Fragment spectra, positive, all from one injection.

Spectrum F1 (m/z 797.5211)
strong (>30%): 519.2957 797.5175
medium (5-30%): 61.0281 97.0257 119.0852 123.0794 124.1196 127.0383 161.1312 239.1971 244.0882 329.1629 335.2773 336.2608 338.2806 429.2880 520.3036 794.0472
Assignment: By mass alone: 119.0852 C9H11+, 61.0281 C2H5O2+. It comes off at 22.2 min.

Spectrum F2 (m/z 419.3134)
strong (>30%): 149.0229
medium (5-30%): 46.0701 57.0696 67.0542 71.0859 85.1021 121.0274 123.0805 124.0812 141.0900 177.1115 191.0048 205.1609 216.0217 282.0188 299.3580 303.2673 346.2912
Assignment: Ranked ion formulas (unconfirmed): C26H43O4+ (score 0.76, explains 65%). Under C26H43O4+: peaks explained: 303.2673 C21H35O+, 149.0229 C8H5O3+, 141.0900 C8H13O2+, 123.0805 C8H11O+, 121.0274 C7H5O2+, 85.1021 C6H13+, 71.0859 C5H11+, 67.0542 C5H7+, 57.0696 C4H9+. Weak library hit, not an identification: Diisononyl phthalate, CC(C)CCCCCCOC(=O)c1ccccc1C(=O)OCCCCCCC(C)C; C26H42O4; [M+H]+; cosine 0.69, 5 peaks. It comes off at 22.2 min.

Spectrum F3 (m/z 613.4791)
strong (>30%): 613.4822 [C39H65O5+ (precursor)]
medium (5-30%): 81.0695 [C6H9+] 95.0858 [C7H11+] 105.0695 [C8H9+] 111.0991 119.0856 [C9H11+] 121.1016 [C9H13+] 123.1174 [C9H15+] 131.0859 [C10H11+] 143.0832 147.1163 [C11H15+] 149.1326 [C11H17+] 161.1336 173.1324 [C13H17+] 175.1551 177.1680 259.2068 [C18H27O+] 333.2410 [C21H33O3+]
Assignment: Ion C39H65O5+, likely [M+H]+ of C39H64O5; structure open. Likely class: Glycerolipids. Confidence 0.83. It comes off at 22.2 min.

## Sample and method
Acquired on: Bruker Daltonics maXis series
Study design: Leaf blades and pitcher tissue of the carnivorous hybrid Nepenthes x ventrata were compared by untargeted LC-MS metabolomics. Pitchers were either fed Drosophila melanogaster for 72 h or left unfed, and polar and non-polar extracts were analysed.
Sample: run type: pooled QC; method: diluted 1:10 injection, positive mode
Data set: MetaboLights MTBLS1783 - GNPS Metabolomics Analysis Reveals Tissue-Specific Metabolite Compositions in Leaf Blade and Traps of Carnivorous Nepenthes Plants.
